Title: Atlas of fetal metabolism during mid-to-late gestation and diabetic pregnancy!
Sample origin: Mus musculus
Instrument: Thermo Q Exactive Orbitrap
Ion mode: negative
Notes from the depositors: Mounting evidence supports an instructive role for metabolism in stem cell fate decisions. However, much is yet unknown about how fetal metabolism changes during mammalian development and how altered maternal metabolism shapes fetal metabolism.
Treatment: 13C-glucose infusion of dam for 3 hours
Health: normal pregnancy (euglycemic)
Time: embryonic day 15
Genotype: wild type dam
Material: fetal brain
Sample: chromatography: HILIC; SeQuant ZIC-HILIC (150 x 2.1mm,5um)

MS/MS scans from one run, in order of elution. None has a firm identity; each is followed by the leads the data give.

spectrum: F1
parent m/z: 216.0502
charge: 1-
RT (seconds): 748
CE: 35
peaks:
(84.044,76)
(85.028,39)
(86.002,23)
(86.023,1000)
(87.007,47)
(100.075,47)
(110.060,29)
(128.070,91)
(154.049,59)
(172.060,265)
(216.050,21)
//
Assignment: Precursor loses CO2 to 172.060. Ion C8H10NO6-, likely [M-H]- of C8H11NO6; structure open.

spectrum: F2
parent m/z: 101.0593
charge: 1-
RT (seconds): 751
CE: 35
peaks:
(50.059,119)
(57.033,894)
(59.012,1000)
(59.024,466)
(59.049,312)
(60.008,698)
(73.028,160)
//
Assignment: Precursor loses C2H4 to 73.028, C2H2O to 59.049, C3H6 to 59.012. Formula: undetermined. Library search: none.

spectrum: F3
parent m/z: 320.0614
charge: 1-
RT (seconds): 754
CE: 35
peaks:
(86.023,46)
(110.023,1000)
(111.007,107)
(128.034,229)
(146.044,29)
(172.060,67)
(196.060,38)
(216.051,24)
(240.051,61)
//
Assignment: Ion formula probably C11H14NO10-. This ion alone may not settle the call.

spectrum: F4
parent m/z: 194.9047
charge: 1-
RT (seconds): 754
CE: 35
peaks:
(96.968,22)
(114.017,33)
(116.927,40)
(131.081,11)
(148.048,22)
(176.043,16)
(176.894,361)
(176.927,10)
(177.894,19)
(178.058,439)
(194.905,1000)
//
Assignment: Reads as inorganic or metal-containing ion. This scan alone may not settle the call. Confidence 0.78.

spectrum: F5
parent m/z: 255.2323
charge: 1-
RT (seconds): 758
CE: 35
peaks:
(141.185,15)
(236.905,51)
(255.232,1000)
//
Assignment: Ion formula C16H31O2-; adduct and structure open. This scan alone may not settle the call.

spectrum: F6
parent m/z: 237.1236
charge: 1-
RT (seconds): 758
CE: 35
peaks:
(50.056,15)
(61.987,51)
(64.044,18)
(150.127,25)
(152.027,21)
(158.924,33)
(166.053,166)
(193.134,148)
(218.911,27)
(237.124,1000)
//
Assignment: Precursor loses CO2 to 193.134. Ion formula probably C12H17N2O3-. This scan alone may not settle the call.

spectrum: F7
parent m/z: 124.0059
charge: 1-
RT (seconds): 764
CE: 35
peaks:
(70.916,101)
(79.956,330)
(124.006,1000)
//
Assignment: Reads as inorganic or metal-containing ion. This scan alone may not settle the call. Confidence 0.78.

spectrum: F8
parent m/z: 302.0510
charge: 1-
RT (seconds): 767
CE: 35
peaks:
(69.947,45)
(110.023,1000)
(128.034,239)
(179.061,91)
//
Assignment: Ion formula C11H12NO9-; adduct and structure open. This scan alone may not settle the call.

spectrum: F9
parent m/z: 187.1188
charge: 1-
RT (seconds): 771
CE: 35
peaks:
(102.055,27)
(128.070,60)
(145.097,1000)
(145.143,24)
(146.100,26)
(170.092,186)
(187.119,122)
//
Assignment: Precursor loses NH3 to 170.092. [M-H]- of C7H16N4O2; best candidate, uncertain: Homoarginine, N=C(N)NCCCCC(N)C(=O)O.

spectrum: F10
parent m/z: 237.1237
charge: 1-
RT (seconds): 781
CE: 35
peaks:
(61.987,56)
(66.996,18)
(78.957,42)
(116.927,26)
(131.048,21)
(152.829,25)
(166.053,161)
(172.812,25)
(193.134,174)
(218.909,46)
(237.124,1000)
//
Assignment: Precursor loses CO2 to 193.134. Ion formula probably C12H17N2O3-. This scan alone may not settle the call.

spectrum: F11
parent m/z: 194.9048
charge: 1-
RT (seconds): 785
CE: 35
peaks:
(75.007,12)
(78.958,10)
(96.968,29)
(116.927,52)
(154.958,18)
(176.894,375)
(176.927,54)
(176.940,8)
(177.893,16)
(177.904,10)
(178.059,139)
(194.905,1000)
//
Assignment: Reads as inorganic or metal-containing ion. Confidence 0.80.

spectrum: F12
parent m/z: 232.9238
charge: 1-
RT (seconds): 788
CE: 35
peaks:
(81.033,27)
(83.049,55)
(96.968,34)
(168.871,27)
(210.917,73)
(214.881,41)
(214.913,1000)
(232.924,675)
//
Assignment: Precursor loses H2O to 214.913. Tentative formulas, best first: C8H3Cl2O2S-, score 0.09. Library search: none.

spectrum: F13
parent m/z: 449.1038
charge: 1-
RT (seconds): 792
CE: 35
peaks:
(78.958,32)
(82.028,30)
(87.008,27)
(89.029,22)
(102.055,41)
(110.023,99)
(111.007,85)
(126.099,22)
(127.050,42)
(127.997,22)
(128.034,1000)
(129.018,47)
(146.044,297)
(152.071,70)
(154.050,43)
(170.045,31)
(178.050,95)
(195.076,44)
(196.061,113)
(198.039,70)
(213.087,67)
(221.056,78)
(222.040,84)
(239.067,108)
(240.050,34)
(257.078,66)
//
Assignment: Fragment formulas: 239.067 C10H11N2O5-, 196.061 C9H10NO4-. Ion formula probably C16H21N2O13-.

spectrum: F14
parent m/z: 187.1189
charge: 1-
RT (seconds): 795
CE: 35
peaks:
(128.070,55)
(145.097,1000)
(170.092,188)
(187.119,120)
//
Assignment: Precursor loses NH3 to 170.092. [M-H]- of C7H16N4O2; best candidate, uncertain: Homoarginine, N=C(N)NCCCCC(N)C(=O)O.

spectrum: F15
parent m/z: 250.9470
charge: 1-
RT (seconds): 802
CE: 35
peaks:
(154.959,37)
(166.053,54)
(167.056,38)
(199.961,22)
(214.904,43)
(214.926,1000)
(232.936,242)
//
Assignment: Reads as inorganic or metal-containing ion. Confidence 0.80.

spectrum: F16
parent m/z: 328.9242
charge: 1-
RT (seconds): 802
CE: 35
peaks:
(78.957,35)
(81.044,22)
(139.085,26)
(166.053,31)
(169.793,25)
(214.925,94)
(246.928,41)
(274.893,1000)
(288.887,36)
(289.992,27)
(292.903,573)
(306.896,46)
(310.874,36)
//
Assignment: Reads as inorganic or metal-containing ion. Confidence 0.80.

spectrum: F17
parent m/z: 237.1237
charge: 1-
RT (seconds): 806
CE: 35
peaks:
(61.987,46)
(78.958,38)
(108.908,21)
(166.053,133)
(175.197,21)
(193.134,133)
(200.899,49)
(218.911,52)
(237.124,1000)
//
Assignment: Precursor loses CO2 to 193.134. Ion formula probably C12H17N2O3-. This scan alone may not settle the call.

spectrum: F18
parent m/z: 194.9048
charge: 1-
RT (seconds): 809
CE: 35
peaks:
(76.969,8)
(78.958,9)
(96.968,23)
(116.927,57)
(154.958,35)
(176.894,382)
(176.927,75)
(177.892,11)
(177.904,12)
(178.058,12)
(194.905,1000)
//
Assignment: Reads as inorganic or metal-containing ion. Confidence 0.80.

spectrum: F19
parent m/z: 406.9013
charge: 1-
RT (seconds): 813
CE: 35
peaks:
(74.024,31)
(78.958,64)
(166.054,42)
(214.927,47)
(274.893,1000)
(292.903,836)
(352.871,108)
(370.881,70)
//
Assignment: Reads as inorganic or metal-containing ion. Confidence 0.80.
